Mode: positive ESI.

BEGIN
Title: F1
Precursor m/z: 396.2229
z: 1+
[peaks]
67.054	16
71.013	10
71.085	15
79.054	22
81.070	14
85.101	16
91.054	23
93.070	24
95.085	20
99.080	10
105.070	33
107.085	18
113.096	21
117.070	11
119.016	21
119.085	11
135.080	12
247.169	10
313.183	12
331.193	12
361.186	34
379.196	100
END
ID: Losses from the precursor: NH3 to 379.196, H2O + NH3 to 361.186. Candidate ion formulas, none certain: C17H34NO9+ (score 0.80, explains 87%); C18H38NO4S2+ (score 0.20, explains 100%). The first would be C17H30O9 as [M+NH4]+. Under C17H34NO9+: assigned ions: 379.196 C17H31O9+, 361.186 C17H29O8+, 247.169 C16H23O2+, 135.080 C9H11O+, 119.085 C9H11+, 117.070 C9H9+, 113.096 C7H13O+, 107.085 C8H11+, 105.070 C8H9+, 99.080 C6H11O+, 95.085 C7H11+, 93.070 C7H9+, 91.054 C7H7+, 85.101 C6H13+, 81.070 C6H9+, 79.054 C6H7+, 71.085 C5H11+, 71.013 C3H3O2+, 67.054 C5H7+. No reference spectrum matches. It comes off at 6.4 min.

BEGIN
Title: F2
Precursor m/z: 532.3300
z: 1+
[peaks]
67.054	24 = C5H7+
69.070	26 = C5H9+
81.070	29 = C6H9+
93.070	24 = C7H9+
95.085	32 = C7H11+
105.070	15 = C8H9+
107.085	18 = C8H11+
109.101	100 = C8H13+
119.085	18 = C9H11+
127.112	50 = C8H15O+
143.086	22 = C11H11+
145.101	26 = C11H13+
159.116	14 = C12H15+
183.117	17 = C14H15+
197.132	15 = C15H17+
225.163	19 = C17H21+
251.179	17 = C19H23+
255.210	29 = C19H27+
281.226	16 = C21H29+
363.304	69
381.314	64
399.325	78
END
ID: Best ion formula, uncertain: C27H50NO7S+. Confidence 0.54. It comes off at 6.4 min.

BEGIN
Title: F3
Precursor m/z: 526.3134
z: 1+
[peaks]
57.034	7 = C3H5O+
57.070	30 = C4H9+
60.045	9 = C2H6NO+
67.054	7 = C5H7+
69.070	8 = C5H9+
71.085	22 = C5H11+
81.070	15 = C6H9+
83.085	8 = C6H11+
85.101	14 = C6H13+
88.039	68 = C3H6NO2+
95.085	18 = C7H11+
97.101	7 = C7H13+
98.984	29 = H4O4P+
106.050	30 = C3H8NO3+
109.101	11 = C8H13+
149.096	10 = C10H13O+
151.076	8 = C9H11O2+
155.010	23 = C3H8O5P+
189.127	6 = C13H17O+
341.304	100 = C21H41O3+
354.300	7 = C21H40NO3+
421.270	20 = C21H42O6P+
END
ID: A weak lead: LPS 18:0, C24H48NO9P, [M+H]+. Confidence 0.69. It comes off at 6.4 min.

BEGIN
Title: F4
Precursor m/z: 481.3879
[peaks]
67.054	6 = C5H7+
69.070	8 = C5H9+
81.070	20 = C6H9+
93.070	9 = C7H9+
95.085	15 = C7H11+
105.070	7 = C8H9+
109.101	10 = C8H13+
121.101	9 = C9H13+
123.117	6 = C9H15+
149.096	100 = C10H13O+
151.075	23 = C9H11O2+
152.070	6
174.104	5
175.111	14 = C12H15O+
189.127	62 = C13H17O+
191.106	12 = C12H15O2+
203.143	11 = C14H19O+
285.121	6
289.154	8
301.153	13
409.345	9 = C29H45O+
427.359	18
END
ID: C29H53O5+; most likely C29H52O5 as [M+H]+. No structure assigned. Confidence 0.80. It comes off at 6.5 min.

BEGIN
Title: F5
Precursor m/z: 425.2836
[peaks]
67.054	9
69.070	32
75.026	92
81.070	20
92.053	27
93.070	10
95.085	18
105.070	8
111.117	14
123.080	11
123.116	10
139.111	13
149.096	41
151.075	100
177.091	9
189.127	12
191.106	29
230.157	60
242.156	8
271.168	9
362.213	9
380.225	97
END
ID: Losses from the precursor: C2H7N to 380.225. Candidate ion formulas, none certain: C23H41N2O3S+ (score 0.61, explains 97%). The first would be C23H40N2O3S as [M+H]+. Under C23H41N2O3S+: main product ions: 380.225 C21H34NO3S+, 362.213 C21H32NO2S+, 242.156 C13H24NOS+, 230.157 C12H24NOS+, 191.106 C12H15O2+, 189.127 C13H17O+, 177.091 C11H13O2+, 151.075 C9H11O2+, 149.096 C10H13O+, 139.111 C9H15O+, 123.116 C9H15+, 123.080 C8H11O+, 111.117 C8H15+, 105.070 C8H9+, 95.085 C7H11+, 93.070 C7H9+, 92.053 C3H10NS+, 81.070 C6H9+, 75.026 C3H7S+, 69.070 C5H9+, 67.054 C5H7+. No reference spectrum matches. It comes off at 6.5 min.

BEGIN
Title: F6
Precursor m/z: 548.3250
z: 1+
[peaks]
67.054	11 = C5H7+
81.070	23 = C6H9+
93.070	16 = C7H9+
95.085	15 = C7H11+
97.101	13 = C7H13+
105.070	17 = C8H9+
107.085	17 = C8H11+
109.101	16 = C8H13+
119.085	19 = C9H11+
121.101	10 = C9H13+
131.085	12 = C10H11+
133.101	17 = C10H13+
145.101	15 = C11H13+
147.117	10 = C11H15+
157.101	11 = C12H13+
159.117	15 = C12H15+
171.116	11 = C13H15+
213.164	9 = C16H21+
379.296	9
397.309	100
415.320	87
468.368	9 = C27H50NO5+
END
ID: C27H50NO8S+; most likely C27H46O8S as [M+NH4]+. No structure assigned. Class: Steroids and steroid derivatives. Confidence 0.84. It comes off at 6.5 min.
Possible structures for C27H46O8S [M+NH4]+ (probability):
CC(CCCC(C)C1CCC2C3C(O)CC4CC(OS(=O)(=O)O)CCC4(C)C3CC(O)C12C)C(=O)O (in silico) 10%
other 90%

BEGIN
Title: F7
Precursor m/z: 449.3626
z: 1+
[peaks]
55.054	5 = C4H7+
67.054	7 = C5H7+
69.070	7 = C5H9+
79.054	6 = C6H7+
81.070	13 = C6H9+
91.054	5 = C7H7+
93.070	6 = C7H9+
95.086	9 = C7H11+
105.070	7 = C8H9+
107.085	5 = C8H11+
109.101	8 = C8H13+
113.000	9
119.085	6 = C9H11+
133.065	5 = C9H9O+
135.080	84 = C9H11O+
149.096	6 = C10H13O+
160.088	7
161.096	29 = C11H13O+
169.026	8
175.112	100 = C12H15O+
189.127	36 = C13H17O+
413.345	10
END
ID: Best ion formula, uncertain: C28H49O4+. Class: Prenol lipids. Confidence 0.90. It comes off at 6.6 min.

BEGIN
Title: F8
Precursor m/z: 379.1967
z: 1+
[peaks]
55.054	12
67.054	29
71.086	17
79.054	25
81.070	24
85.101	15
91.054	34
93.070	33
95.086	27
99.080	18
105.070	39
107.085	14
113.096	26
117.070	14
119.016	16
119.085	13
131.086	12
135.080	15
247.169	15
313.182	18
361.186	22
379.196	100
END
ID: Losses from the precursor: H2O to 361.186. Candidate ion formulas, none certain: C17H31O9+ (score 0.85, explains 91%). The first would be C17H30O9 as [M+H]+. Under C17H31O9+: assigned ions: 361.186 C17H29O8+, 247.169 C16H23O2+, 135.080 C9H11O+, 131.086 C10H11+, 119.085 C9H11+, 117.070 C9H9+, 113.096 C7H13O+, 107.085 C8H11+, 105.070 C8H9+, 99.080 C6H11O+, 95.086 C7H11+, 93.070 C7H9+, 91.054 C7H7+, 85.101 C6H13+, 81.070 C6H9+, 79.054 C6H7+, 71.086 C5H11+, 67.054 C5H7+, 55.054 C4H7+. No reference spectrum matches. It comes off at 6.6 min.

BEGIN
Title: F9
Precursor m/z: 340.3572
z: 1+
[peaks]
55.054	2 = C4H7+
57.034	2 = C3H5O+
57.070	14 = C4H9+
58.065	4 = C3H8N+
67.054	2 = C5H7+
69.070	3 = C5H9+
71.049	2 = C4H7O+
79.054	2 = C6H7+
81.070	13 = C6H9+
93.070	3 = C7H9+
95.085	5 = C7H11+
105.070	2
107.085	2 = C8H11+
121.101	3 = C9H13+
133.101	2
136.042	4
186.222	9 = C12H28N+
200.201	8 = C12H26NO+
267.194	3
277.143	2
295.190	4
340.357	100 = C22H46NO+ (precursor)
END
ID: C22H46NO+; most likely C22H45NO as [M+H]+. No structure assigned. Confidence 0.70. It comes off at 6.6 min.

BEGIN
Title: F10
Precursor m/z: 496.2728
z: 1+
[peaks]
55.054	12 = C4H7+
67.054	8 = C5H7+
69.070	12 = C5H9+
79.054	9 = C6H7+
81.070	26 = C6H9+
83.085	7 = C6H11+
93.070	11 = C7H9+
95.086	17 = C7H11+
105.069	9 = C8H9+
107.085	8 = C8H11+
109.101	20 = C8H13+
119.085	10 = C9H11+
123.117	9 = C9H15+
126.022	24 = C2H8NO3S+
137.096	11 = C9H13O+
149.096	33 = C10H13O+
165.091	100 = C10H13O2+
191.106	8 = C12H15O2+
203.106	18 = C13H15O2+
205.123	21 = C13H17O2+
343.263	7 = C23H35O2+
496.273	13 = C26H42NO6S+ (precursor)
END
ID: Best ion formula, uncertain: C26H42NO6S+. Confidence 0.70. It comes off at 6.6 min.
Possible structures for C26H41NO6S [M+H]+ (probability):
CC(=CCCC1(C)CCc2c(C)c(O)c(C)c(C)c2O1)CCCC(C)C(=O)NCCS(=O)(=O)O (in silico) 11%
other 89%

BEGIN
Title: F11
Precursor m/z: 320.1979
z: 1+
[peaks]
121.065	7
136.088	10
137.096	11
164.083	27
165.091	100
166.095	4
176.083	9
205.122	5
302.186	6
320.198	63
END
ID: Candidate ion formulas, none certain: C15H31NO4P+ (score 0.61, explains 85%); C17H26N3O3+ (score 0.37, explains 96%). The first would be C15H30NO4P as [M+H]+. Under C15H31NO4P+: peaks explained: 137.096 C9H13O+, 121.065 C8H9O+. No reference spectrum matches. It comes off at 6.6 min.

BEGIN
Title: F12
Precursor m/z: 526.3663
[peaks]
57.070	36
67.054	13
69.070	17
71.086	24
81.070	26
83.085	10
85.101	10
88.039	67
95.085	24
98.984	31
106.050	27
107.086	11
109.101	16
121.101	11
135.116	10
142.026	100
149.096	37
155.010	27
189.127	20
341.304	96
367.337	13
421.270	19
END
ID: Low-mass fragments fit 149.096 C10H13O+, 135.116 C10H15+, 121.101 C9H13+, 109.101 C8H13+, 107.086 C8H11+, 106.050 C3H8NO3+, 95.085 C7H11+, 88.039 C3H6NO2+, 85.101 C6H13+, 83.085 C6H11+, 81.070 C6H9+, 71.086 C5H11+, 69.070 C5H9+, 67.054 C5H7+, 57.070 C4H9+. Candidate ion formulas, none certain: C29H53NO5P+ (score 0.11, explains 96%). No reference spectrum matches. It comes off at 6.6 min.

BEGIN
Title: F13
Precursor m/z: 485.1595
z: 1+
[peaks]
57.070	28 = C4H9+
67.054	10 = C5H7+
71.086	17 = C5H11+
81.070	15 = C6H9+
85.101	10 = C6H13+
95.085	15 = C7H11+
98.984	17
107.049	35 = C7H7O+
109.028	19 = C6H5O2+
109.101	9 = C8H13+
121.065	10 = C8H9O+
155.010	11
165.018	41 = C8H5O4+
177.018	42 = C9H5O4+
183.028	10 = C8H7O5+
195.028	55 = C9H7O5+
271.059	12 = C15H11O5+
285.075	16 = C16H13O5+
297.075	22 = C17H13O5+
313.273	100
379.116	29 = C22H19O6+
391.116	56 = C23H19O6+
END
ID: C29H25O7+; most likely C29H24O7 as [M+H]+. No structure assigned. Class: Diarylheptanoids. Confidence 0.98. It comes off at 6.7 min.

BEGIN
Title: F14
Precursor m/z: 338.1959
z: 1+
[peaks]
57.034	86 = C3H5O+
67.054	12 = C5H7+
79.054	14 = C6H7+
81.070	15 = C6H9+
85.065	10 = C5H9O+
91.054	15 = C7H7+
95.085	12 = C7H11+
111.080	12 = C7H11O+
113.096	100 = C7H13O+
137.096	24 = C9H13O+
154.062	16 = C8H10O3+•
161.096	14 = C11H13O+
189.090	20 = C12H13O2+
197.080	96 = C10H13O4+
205.085	10 = C12H13O3+
217.086	90
231.101	41
234.089	12 = C13H14O4+•
249.112	35 = C14H17O4+
289.142	18 = C17H21O4+
303.158	41 = C18H23O4+
321.170	52 = C18H25O5+
END
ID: Best ion formula, uncertain: C18H28NO5+. Confidence 0.69. It comes off at 6.7 min.
Possible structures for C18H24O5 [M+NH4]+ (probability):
CCC(=O)CCC1(C)C=Cc2c(C)c(O)c(OC)c(OC)c2O1 (in silico) 13%
Pseudoalteromone A, COC1=C(OC)C(=O)C(CC=C(C)CCCC(C)=O)=C(C)C1=O 3%
other 84%

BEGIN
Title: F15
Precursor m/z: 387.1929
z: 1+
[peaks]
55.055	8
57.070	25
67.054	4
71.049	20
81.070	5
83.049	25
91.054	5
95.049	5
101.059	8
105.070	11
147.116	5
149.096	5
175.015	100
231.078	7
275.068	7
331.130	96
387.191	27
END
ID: Best ion formula, uncertain: C21H27N2O5+. It comes off at 6.7 min.

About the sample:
Sample origin: Mus musculus
Mass spectrometer: Q Exactive
Study: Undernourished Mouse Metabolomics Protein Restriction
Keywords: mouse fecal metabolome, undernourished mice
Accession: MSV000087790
